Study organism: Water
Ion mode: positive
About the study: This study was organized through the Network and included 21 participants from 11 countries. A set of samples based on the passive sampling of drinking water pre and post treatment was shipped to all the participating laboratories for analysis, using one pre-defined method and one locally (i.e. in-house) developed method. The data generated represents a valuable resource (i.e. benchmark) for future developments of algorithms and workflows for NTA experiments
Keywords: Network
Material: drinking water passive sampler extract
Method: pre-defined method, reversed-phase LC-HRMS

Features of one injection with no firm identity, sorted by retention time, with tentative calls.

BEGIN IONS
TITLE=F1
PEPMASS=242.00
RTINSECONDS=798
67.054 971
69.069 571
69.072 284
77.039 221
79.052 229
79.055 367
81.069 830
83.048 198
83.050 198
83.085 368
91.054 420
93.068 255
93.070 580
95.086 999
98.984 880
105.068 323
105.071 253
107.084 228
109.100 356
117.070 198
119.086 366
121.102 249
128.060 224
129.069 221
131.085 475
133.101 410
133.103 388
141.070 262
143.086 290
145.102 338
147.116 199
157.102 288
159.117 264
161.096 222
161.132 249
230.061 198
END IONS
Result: Unassigned.

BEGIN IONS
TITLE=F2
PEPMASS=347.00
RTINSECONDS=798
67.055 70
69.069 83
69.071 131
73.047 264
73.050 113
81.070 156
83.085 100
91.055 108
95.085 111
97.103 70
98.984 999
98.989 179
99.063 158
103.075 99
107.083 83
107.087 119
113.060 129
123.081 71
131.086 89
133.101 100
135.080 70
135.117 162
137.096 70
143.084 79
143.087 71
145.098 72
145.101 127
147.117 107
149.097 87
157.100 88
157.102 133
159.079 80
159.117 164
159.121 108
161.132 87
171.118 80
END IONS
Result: Low-mass fragments fit 135.117 C10H15+, 135.080 C9H11O+, 123.081 C8H11O+, 113.060 C6H9O2+, 103.075 C5H11O2+, 83.085 C6H11+, 81.070 C6H9+.

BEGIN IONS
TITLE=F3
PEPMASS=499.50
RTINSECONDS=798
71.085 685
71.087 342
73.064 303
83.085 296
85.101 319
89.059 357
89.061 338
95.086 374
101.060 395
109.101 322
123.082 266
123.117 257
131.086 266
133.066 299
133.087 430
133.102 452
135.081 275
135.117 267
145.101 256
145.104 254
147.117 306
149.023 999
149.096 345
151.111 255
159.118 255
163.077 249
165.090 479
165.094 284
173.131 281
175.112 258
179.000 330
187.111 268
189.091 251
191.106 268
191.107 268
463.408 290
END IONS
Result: Low-mass fragments fit 147.117 C11H15+, 135.117 C10H15+, 123.117 C9H15+, 109.101 C8H13+, 101.060 C5H9O2+, 95.086 C7H11+, 85.101 C6H13+, 83.085 C6H11+.

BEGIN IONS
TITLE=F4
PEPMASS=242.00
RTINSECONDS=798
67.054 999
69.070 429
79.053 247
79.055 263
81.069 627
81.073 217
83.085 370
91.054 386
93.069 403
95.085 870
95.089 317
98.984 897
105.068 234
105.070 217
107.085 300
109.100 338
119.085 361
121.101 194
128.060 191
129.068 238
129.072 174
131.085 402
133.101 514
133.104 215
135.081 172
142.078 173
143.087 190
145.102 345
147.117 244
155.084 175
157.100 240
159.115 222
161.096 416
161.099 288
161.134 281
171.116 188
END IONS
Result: No confident match or formula.

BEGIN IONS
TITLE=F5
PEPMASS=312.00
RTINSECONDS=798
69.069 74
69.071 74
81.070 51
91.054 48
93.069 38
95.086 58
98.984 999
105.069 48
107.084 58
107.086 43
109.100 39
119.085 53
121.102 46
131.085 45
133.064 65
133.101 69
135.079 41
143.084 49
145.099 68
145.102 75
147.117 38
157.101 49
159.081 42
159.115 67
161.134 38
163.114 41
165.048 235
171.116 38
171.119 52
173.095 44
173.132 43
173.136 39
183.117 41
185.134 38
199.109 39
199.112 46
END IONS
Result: Low-mass fragments fit 95.086 C7H11+, 81.070 C6H9+.

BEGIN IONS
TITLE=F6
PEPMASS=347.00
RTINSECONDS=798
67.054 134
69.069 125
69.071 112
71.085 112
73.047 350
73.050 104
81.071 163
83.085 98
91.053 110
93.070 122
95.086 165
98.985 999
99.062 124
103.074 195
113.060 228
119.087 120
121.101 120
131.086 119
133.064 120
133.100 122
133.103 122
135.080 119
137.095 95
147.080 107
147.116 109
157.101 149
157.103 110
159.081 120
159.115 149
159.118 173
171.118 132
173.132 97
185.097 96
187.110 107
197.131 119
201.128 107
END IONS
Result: Low-mass fragments fit 135.080 C9H11O+, 121.101 C9H13+, 113.060 C6H9O2+, 95.086 C7H11+, 93.070 C7H9+, 83.085 C6H11+.

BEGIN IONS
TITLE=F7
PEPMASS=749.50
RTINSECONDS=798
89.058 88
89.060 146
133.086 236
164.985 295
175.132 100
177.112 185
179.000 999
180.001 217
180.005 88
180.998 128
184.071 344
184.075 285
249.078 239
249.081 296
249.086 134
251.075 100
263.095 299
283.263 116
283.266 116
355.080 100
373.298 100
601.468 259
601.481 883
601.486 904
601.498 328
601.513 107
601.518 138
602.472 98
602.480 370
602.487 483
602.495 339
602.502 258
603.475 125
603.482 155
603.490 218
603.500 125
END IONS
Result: Low-mass fragments fit 89.060 C4H9O2+.

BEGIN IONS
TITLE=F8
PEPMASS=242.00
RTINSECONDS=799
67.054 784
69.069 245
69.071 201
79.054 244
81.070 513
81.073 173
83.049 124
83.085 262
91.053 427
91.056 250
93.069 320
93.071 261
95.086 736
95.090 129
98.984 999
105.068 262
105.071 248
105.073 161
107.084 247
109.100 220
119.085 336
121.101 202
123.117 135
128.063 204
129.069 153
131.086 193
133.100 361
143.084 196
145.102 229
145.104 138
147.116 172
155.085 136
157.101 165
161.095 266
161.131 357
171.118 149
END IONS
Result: Unassigned.

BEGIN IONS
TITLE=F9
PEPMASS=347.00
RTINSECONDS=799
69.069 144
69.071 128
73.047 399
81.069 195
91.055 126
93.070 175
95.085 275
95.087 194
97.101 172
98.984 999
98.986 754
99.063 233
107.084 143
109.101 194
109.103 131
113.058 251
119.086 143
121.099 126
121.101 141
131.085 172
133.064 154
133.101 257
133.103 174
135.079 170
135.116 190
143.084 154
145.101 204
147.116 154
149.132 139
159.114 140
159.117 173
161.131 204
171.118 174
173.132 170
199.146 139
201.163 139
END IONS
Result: Low-mass fragments fit 133.064 C9H9O+, 121.101 C9H13+, 119.086 C9H11+, 109.101 C8H13+, 97.101 C7H13+, 93.070 C7H9+.

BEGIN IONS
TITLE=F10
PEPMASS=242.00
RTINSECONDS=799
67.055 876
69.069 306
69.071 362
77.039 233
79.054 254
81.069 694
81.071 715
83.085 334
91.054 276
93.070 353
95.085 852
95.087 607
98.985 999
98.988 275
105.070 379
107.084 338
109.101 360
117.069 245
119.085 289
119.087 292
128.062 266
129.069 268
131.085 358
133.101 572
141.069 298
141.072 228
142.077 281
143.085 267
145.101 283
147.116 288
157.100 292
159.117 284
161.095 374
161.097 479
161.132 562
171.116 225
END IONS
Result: Unknown.

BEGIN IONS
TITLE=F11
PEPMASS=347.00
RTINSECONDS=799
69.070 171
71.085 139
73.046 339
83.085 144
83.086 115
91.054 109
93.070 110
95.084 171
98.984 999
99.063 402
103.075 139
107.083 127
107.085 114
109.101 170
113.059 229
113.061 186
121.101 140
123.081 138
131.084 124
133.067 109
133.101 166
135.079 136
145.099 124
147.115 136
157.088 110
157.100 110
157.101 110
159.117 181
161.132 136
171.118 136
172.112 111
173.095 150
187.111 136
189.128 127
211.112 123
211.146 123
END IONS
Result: Low-mass fragments fit 123.081 C8H11O+, 121.101 C9H13+, 109.101 C8H13+, 107.085 C8H11+, 103.075 C5H11O2+, 93.070 C7H9+, 91.054 C7H7+, 69.070 C5H9+.

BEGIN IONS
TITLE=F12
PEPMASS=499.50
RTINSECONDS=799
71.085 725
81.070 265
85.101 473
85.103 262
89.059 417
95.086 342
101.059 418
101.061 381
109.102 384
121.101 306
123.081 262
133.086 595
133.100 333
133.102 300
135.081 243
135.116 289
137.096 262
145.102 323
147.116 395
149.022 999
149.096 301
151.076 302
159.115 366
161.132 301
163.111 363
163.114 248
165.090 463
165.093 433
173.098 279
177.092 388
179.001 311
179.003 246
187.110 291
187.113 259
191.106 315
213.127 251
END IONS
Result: Low-mass fragments fit 161.132 C12H17+, 151.076 C9H11O2+, 123.081 C8H11O+, 121.101 C9H13+, 95.086 C7H11+, 85.101 C6H13+, 81.070 C6H9+.

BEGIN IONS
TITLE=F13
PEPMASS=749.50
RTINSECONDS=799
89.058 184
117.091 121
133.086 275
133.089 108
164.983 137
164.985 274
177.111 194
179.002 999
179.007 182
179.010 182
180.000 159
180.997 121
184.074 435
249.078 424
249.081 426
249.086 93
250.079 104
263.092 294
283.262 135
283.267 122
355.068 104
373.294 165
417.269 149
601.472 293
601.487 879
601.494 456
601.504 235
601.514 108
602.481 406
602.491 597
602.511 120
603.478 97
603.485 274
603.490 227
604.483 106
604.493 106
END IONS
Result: Low-mass fragments fit 117.091 C6H13O2+.

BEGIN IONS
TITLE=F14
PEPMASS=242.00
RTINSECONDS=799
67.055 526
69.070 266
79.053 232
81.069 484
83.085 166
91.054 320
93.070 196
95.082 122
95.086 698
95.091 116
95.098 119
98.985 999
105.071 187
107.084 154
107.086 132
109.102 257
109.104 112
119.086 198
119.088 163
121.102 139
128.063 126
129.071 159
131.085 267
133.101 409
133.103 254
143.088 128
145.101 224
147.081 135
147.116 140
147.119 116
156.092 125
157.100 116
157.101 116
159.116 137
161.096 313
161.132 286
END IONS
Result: Unassigned.

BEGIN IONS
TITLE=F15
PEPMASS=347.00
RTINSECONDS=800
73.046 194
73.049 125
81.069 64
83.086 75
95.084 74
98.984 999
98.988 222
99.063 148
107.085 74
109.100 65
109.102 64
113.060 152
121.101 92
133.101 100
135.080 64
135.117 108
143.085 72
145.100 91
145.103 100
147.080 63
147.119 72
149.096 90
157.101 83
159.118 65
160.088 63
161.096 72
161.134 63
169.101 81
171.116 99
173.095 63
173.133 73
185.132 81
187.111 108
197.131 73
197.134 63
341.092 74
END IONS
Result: Low-mass fragments fit 135.117 C10H15+, 135.080 C9H11O+, 121.101 C9H13+, 113.060 C6H9O2+, 107.085 C8H11+.

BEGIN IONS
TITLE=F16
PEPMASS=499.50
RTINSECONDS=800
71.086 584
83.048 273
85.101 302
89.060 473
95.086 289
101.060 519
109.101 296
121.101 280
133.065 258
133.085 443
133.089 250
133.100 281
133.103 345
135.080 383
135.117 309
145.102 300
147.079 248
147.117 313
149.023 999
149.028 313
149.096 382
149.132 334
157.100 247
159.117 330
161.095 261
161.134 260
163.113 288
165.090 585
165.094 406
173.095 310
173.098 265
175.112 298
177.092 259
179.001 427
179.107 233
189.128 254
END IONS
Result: Low-mass fragments fit 159.117 C12H15+, 147.117 C11H15+, 135.117 C10H15+, 135.080 C9H11O+, 133.065 C9H9O+, 121.101 C9H13+, 109.101 C8H13+, 101.060 C5H9O2+, 95.086 C7H11+, 89.060 C4H9O2+, 85.101 C6H13+, 71.086 C5H11+. Often a marker: 89.060 (polyethylene glycol unit); isomers are possible.
